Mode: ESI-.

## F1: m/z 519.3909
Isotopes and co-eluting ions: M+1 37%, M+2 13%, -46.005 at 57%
dominant [>60%]: m/z 473.385 [C27H53O6- (loss of CH2O2)]
major [25-60%]: m/z 474.393
minor [5-25%]: m/z 126.907
Tentative composition C28H55O8-. Confidence 0.72. tR 9.6 min.

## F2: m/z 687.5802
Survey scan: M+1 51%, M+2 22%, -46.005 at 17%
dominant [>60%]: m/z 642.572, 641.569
Likely inorganic or metal-containing ion. Confidence 0.80. tR 9.6 min.

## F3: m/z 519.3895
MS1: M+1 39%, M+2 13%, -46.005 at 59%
dominant [>60%]: m/z 473.384 [C27H53O6- (loss of CH2O2)]
major [25-60%]: m/z 474.387
Tentative composition C28H55O8-. Confidence 0.72. tR 9.6 min.

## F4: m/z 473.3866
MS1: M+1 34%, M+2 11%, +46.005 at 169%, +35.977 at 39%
dominant [>60%]: m/z 473.386 [C27H53O6- (precursor)]
major [25-60%]: m/z 219.088 [C9H15O6-]
minor [5-25%]: m/z 388.278
Tentative composition C27H53O6-. This ion alone may not settle the call. Confidence 0.57. tR 9.6 min.

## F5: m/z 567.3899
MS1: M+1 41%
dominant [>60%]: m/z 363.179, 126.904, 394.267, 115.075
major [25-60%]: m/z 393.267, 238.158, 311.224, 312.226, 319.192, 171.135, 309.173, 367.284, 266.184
Tentative composition C32H55O8-. A better scan would help confirm this. Much of the strong signal is not assigned to this ion. tR 9.7 min.

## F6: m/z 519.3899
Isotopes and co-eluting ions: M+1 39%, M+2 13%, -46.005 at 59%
dominant [>60%]: m/z 473.384 [C27H53O6- (loss of CH2O2)]
major [25-60%]: m/z 474.389
minor [5-25%]: m/z 475.380, 126.906
Ion formula C28H55O8-; adduct and structure open. A better scan would help confirm this. Confidence 0.94. tR 9.7 min.

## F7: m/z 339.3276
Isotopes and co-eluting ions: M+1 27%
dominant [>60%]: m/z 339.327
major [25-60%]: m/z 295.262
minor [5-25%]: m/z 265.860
Ion formula C22H43O2-; adduct and structure open. A better scan would help confirm this. tR 9.7 min.

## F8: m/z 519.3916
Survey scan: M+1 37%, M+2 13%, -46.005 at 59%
dominant [>60%]: m/z 473.385 [C27H53O6- (loss of CH2O2)]
major [25-60%]: m/z 474.388
minor [5-25%]: m/z 474.987
Tentative composition C28H55O8-. Confidence 0.89. tR 9.8 min.

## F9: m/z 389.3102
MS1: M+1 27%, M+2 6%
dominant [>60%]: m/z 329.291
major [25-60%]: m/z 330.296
Tentative composition C22H45O3S-. This ion alone may not settle the call. tR 9.8 min.

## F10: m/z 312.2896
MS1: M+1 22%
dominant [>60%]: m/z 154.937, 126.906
Tentative composition C19H38NO2-. A better scan would help confirm this. Much of the strong signal is not assigned to this ion. tR 9.8 min.

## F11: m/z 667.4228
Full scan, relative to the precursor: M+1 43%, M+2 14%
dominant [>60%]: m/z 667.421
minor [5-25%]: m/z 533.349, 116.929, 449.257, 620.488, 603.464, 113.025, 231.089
Tentative composition C40H59O8-. tR 9.8 min.

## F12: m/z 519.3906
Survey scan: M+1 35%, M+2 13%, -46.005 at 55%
dominant [>60%]: m/z 473.385 [C27H53O6- (loss of CH2O2)]
major [25-60%]: m/z 474.384
minor [5-25%]: m/z 475.379
Ion formula C28H55O8-; adduct and structure open. A better scan would help confirm this. Confidence 0.91. tR 9.9 min.

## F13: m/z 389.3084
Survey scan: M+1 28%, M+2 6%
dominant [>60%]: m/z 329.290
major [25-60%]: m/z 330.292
Ion formula C25H41O3-; adduct and structure open. A better scan would help confirm this. Much of the strong signal is not assigned to this ion. tR 9.9 min.

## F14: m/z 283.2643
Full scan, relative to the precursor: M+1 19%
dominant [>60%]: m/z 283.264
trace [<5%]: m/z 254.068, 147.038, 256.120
Ion formula C18H35O2-; adduct and structure open. tR 9.9 min.

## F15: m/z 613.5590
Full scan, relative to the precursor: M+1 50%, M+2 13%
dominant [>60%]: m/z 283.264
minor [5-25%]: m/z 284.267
Tentative formulas, best first: C41H73O3-, score 0.30. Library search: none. tR 9.9 min.

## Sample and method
Species: Asparagopsis taxiformis
Acquired on: Bruker timsTOF
Material: gametophyte thalli
Time: Spring
Sampling year: 2023
Sample metadata: month: 4
Project: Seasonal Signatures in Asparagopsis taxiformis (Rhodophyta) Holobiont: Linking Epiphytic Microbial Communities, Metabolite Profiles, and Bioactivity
